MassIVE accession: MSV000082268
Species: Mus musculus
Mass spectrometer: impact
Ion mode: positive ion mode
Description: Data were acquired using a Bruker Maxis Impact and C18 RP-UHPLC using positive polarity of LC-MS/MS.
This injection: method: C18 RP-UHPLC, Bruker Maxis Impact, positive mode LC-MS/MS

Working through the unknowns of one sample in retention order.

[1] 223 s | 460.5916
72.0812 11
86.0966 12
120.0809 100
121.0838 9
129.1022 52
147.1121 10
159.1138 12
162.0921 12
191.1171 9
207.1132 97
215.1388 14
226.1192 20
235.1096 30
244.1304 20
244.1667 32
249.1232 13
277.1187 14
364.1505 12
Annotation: Small ions: 86.0966 C5H12N+, 72.0812 C4H10N+. No formula scored well. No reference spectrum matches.

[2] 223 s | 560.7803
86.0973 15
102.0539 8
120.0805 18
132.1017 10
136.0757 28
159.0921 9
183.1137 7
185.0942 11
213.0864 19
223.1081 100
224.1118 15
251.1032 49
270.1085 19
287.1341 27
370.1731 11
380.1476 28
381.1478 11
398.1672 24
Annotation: Small ions: 159.0921 C10H11N2+, 136.0757 C8H10NO+, 132.1017 C6H14NO2+. Commonly read as 136.0757 (tyrosine immonium), though other structures fit. No formula scored well. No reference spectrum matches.

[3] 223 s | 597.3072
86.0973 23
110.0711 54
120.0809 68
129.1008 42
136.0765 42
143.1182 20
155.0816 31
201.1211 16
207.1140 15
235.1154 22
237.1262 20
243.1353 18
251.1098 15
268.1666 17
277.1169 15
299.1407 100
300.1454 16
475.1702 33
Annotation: Small ions: 155.0816 C7H11N2O2+, 143.1182 C7H15N2O+, 110.0711 C5H8N3+. Commonly read as 110.0711 (histidine immonium), though other structures fit. No formula scored well. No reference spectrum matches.

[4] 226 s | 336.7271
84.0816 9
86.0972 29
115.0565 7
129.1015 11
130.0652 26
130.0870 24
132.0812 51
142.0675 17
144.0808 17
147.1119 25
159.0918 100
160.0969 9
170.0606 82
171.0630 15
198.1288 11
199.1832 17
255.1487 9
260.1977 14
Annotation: Small ions: 132.0812 C9H10N+, 130.0652 C9H8N+. Commonly read as 130.0652 (indole methylene), though other structures fit. No formula scored well. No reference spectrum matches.

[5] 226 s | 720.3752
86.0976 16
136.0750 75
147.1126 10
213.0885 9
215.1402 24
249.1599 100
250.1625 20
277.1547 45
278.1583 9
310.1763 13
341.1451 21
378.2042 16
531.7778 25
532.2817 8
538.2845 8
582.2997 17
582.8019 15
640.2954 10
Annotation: Small ions: 147.1126 C6H15N2O2+. No formula scored well. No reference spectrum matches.

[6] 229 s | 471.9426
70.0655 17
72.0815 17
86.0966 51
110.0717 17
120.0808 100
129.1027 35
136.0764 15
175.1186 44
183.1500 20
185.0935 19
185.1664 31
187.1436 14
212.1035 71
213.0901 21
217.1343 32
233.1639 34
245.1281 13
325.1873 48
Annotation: Small ions: 86.0966 C5H12N+, 70.0655 C4H8N+. Commonly read as 86.0966 (leucine or isoleucine immonium), 70.0655 (proline immonium), though other structures fit. No formula scored well. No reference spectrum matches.

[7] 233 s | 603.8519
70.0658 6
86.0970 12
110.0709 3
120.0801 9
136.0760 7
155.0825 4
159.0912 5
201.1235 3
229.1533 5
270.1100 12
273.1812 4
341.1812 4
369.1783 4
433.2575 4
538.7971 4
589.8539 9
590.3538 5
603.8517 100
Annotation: Small ions: 159.0912 C10H11N2+, 136.0760 C8H10NO+, 110.0709 C5H8N3+, 86.0970 C5H12N+. Commonly read as 159.0912 (tryptophan immonium), 136.0760 (tyrosine immonium), 110.0709 (histidine immonium), though other structures fit. No formula scored well. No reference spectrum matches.

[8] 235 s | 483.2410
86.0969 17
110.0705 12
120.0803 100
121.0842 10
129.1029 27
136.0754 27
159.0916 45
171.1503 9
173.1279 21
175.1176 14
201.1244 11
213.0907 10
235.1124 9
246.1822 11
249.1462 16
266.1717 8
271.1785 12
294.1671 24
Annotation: Small ions: 159.0916 C10H11N2+, 136.0754 C8H10NO+, 86.0969 C5H12N+. Commonly read as 159.0916 (tryptophan immonium), 136.0754 (tyrosine immonium), 86.0969 (leucine or isoleucine immonium), though other structures fit. No formula scored well. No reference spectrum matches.

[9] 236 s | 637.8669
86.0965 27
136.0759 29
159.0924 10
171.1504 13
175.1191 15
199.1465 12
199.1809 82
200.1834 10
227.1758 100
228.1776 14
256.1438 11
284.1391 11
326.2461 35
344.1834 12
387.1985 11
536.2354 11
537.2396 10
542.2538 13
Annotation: Small ions: 136.0759 C8H10NO+, 86.0965 C5H12N+. Commonly read as 136.0759 (tyrosine immonium), 86.0965 (leucine or isoleucine immonium), though other structures fit. No formula scored well. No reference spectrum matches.

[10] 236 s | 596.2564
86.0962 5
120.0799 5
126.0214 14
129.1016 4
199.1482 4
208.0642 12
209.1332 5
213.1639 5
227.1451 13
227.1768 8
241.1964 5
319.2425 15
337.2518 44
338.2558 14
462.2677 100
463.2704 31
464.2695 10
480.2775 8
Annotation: Ion formula C26H46NO10S2+; adduct and structure open.

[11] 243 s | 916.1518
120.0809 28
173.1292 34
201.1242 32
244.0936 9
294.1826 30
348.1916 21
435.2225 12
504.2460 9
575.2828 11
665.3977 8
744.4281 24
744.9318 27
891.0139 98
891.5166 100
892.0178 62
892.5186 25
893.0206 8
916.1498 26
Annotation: No formula scored well. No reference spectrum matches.

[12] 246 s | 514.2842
126.0222 32 C2H8NO3S+
199.1488 13 C15H19+
208.0637 10 C7H14NO4S+ from *C(C)CCC(=O)NCCS(=O)(=O)O
209.1330 9 C16H17+
227.1434 30 C16H19O+
235.1476 11 C18H19+
253.1577 17
307.2422 11 C23H31+
317.2268 30 C24H29+
335.2378 100 C24H31O+
336.2411 31
353.2481 46 C24H33O2+
354.2527 12
460.2517 42 C26H38NO4S+ (3 H2O lost)
461.2552 11
478.2623 33 C26H40NO5S+ (2 H2O lost)
479.2647 10
496.2723 12 C26H42NO6S+ (H2O lost)
Annotation: [M+H]+ of C26H43NO7S, probably 7-oxo-taurodeoxycholate, CC(CCC(=O)NCCS(=O)(=O)O)C1CCC2C3C(=O)CC4CC(O)CCC4(C)C3CC(O)C12C. (p = 0.70).
Structure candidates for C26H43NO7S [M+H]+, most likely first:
- 7-oxo-taurodeoxycholate, CC(CCC(=O)NCCS(=O)(=O)O)C1CCC2C3C(=O)CC4CC(O)CCC4(C)C3CC(O)C12C 0.70
- not listed 0.30

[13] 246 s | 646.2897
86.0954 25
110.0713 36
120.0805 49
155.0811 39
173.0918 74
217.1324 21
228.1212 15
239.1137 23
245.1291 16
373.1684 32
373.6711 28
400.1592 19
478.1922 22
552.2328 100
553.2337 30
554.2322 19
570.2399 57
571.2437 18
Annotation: Small ions: 173.0918 C7H13N2O3+, 155.0811 C7H11N2O2+, 110.0713 C5H8N3+. Commonly read as 110.0713 (histidine immonium), though other structures fit. No formula scored well. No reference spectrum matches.

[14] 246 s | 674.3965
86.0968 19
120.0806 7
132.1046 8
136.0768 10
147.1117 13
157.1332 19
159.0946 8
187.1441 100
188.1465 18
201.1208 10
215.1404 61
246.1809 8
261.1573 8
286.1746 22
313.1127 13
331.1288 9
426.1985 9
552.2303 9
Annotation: Small ions: 157.1332 C8H17N2O+, 86.0968 C5H12N+. Commonly read as 86.0968 (leucine or isoleucine immonium), though other structures fit. No formula scored well. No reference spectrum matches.

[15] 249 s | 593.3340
343.1662 100 C19H23N2O4+
344.1729 90 C19H24N2O4+•
345.1771 20
346.1790 2
466.2345 4 C26H32N3O5+
467.2393 4
468.2495 17 C26H34N3O5+
469.2569 15
470.2631 5
591.3182 13
593.3342 27 C33H45N4O6+ (precursor)
Annotation: C33H45N4O6+; most likely C33H44N4O6 as [M+H]+. No structure assigned. Likely class: Tetrapyrroles and derivatives. (p = 0.88).
Structure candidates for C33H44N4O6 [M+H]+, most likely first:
- CCC1=C(C)C(=O)NC1CC1=NC(=Cc2[nH]c(CC3NC(=O)C(CC)C3C)c(C)c2CCC(=O)O)C(CCC(=O)O)=C1C (in silico) 0.12
- CCC=C(C)C(Cc1[nH]c(C=C2N=C(CC3NC(=O)C(C)=C3CC)C(C)=C2CCC(=O)O)c(CCC(=O)O)c1C)NC=O 0.04
- not listed 0.84

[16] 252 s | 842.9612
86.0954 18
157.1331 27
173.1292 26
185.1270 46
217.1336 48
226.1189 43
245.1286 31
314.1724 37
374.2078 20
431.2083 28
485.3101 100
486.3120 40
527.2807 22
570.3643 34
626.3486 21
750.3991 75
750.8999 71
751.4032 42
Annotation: No formula scored well. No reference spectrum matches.

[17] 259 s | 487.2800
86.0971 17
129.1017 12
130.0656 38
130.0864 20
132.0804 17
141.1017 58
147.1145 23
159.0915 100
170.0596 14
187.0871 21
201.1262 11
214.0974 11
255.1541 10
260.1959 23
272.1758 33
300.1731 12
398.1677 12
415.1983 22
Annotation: Small ions: 159.0915 C10H11N2+, 132.0804 C9H10N+, 130.0864 C6H12NO2+, 130.0656 C9H8N+. Commonly read as 159.0915 (tryptophan immonium), 130.0656 (indole methylene), though other structures fit. No formula scored well. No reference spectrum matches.

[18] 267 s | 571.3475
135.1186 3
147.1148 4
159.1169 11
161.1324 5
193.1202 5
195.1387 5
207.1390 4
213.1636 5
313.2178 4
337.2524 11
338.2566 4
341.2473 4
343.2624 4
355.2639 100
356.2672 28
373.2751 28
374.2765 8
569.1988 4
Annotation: C30H51O10+; most likely C30H50O10 as [M+H]+. No structure assigned. Much of the strong signal is not assigned to this ion.

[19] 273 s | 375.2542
107.0863 14 C8H11+
119.0851 22 C9H11+
131.0852 15 C10H11+
133.1009 23 C10H13+
145.1011 20 C11H13+
147.1173 18 C11H15+
157.1026 12
159.1175 28 C12H15+
171.1170 25 C13H15+
185.1318 16 C14H17+
199.1494 23
211.1483 12 C16H19+
213.1638 37 C16H21+
227.1806 16
247.1705 13
254.2030 22 C19H26+•
355.2629 100
356.2683 26
Annotation: Ion formula C23H35O4+; adduct and structure open. (p = 0.97).
Structure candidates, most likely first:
- CC(CC(=O)O)C1C(O)CC2C3C(O)CC4CC(O)CCC4(C)C3CC(O)C21C as [M+H-2H2O]+ (in silico) 0.08
- CC(CC(=O)O)C1CCC2C3C(O)CC4CC(=O)CCC4(C)C3CC(O)C12C as [M+H-H2O]+ 0.07
- CC(CC(=O)O)C1CCC2C3C(O)CC4CC(O)CC(O)C4(C)C3CC(O)C12C as [M+H-2H2O]+ (in silico) 0.06
- not listed 0.79

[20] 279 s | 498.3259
108.0489 2
123.1182 3
141.0175 6 C6H5O4+
149.0617 2
151.1110 4
165.0914 100 C10H13O2+
166.0953 11
167.0701 54 C9H11O3+
168.0741 8
319.2407 2
321.2063 4
337.2589 5
Annotation: Ion formula C27H48NO5S+; adduct and structure open. This scan alone may not settle the call. (p = 0.95)

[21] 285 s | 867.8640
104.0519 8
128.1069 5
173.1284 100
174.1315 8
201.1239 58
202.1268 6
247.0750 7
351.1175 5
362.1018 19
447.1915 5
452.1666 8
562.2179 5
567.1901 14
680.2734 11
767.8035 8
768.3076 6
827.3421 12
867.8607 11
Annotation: Small ions: 173.1284 C8H17N2O2+, 128.1069 C7H14NO+. No formula scored well. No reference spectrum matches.

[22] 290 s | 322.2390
136.0747 6
179.1303 5
262.2173 10 C17H28NO+ (C2H4O2 lost)
290.2117 61 C18H28NO2+ (CH4O lost)
291.2136 13
304.2258 3
322.2389 100 C19H32NO3+ (precursor)
Annotation: [M+H]+ of C19H31NO3; a weak lead is methyl 12-(5-hydroxy-6-methyl-2-pyridinyl)dodecanoate, COC(=O)CCCCCCCCCCCc1ccc(O)c(C)n1 or something close to it. (p = 0.51).
Structure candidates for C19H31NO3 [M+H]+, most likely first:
- methyl 12-(5-hydroxy-6-methyl-2-pyridinyl)dodecanoate, COC(=O)CCCCCCCCCCCc1ccc(O)c(C)n1 0.27
- not listed 0.73

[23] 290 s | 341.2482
105.0702 25 C8H9+
119.0848 22 C9H11+
133.1040 20
145.1009 29 C11H13+
147.1167 31 C11H15+
157.1017 23 C12H13+
159.1168 37 C12H15+
161.1333 32 C12H17+
171.1167 76 C13H15+
173.1339 57
185.1324 40 C14H17+
187.1473 34 C14H19+
197.1324 20 C15H17+
199.1471 36
213.1646 18 C16H21+
233.1548 18
281.2252 34
341.2470 100 C23H33O2+ (precursor)
Annotation: C23H33O2+; most likely C23H36O4 as [M+H-2H2O]+. No structure assigned. Likely class: Steroids and steroid derivatives. (p = 0.83).
Structure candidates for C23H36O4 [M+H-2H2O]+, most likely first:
- CC(CC(=O)O)C1CCC2C3C=CC4CC(O)CCC4(C)C3CC(O)C12C 0.08
- CC(CC(=O)O)C1C=CC2C3C(O)CC4CC(O)CCC4(C)C3CCC12C (in silico) 0.03
- not listed 0.89

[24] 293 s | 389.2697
133.1010 25 C10H13+
143.0854 19 C11H11+
145.1010 24 C11H13+
157.1012 27 C12H13+
159.1168 19 C12H15+
175.1121 19 C12H15O+
197.1325 26 C15H17+
199.1484 19 C15H19+
209.1323 19 C16H17+
211.1481 20 C16H19+
225.1638 21 C17H21+
227.1437 26 C16H19O+
245.1543 22 C16H21O2+
317.2263 31 C24H29+ (H8O4 lost)
335.2375 78 C24H31O+ (3 H2O lost)
353.2481 100 C24H33O2+ (2 H2O lost)
354.2509 22
371.2588 28 C24H35O3+ (H2O lost)
Annotation: [M+H-H2O]+ of C24H38O5, probably 7-Ketodeoxycholic acid, CC(CCC(=O)O)C1CCC2C3C(=O)CC4CC(O)CCC4(C)C3CC(O)C12C. (p = 0.74).
Structure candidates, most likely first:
- 7-Ketodeoxycholic acid, CC(CCC(=O)O)C1CCC2C3C(=O)CC4CC(O)CCC4(C)C3CC(O)C12C as [M+H-H2O]+ 0.74
- 9(11),(5beta)-Cholenic acid-3alpha-ol-12-one, CC(CCC(=O)O)C1CCC2C3CCC4CC(O)CCC4(C)C3=CC(=O)C12C as [M+H]+ 0.04
- not listed 0.22

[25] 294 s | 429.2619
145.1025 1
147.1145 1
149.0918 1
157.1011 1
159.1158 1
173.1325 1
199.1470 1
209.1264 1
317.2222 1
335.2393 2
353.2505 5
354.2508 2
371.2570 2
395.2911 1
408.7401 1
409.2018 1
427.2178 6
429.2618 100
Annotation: Tentative composition C24H38NaO5+. This scan alone may not settle the call.
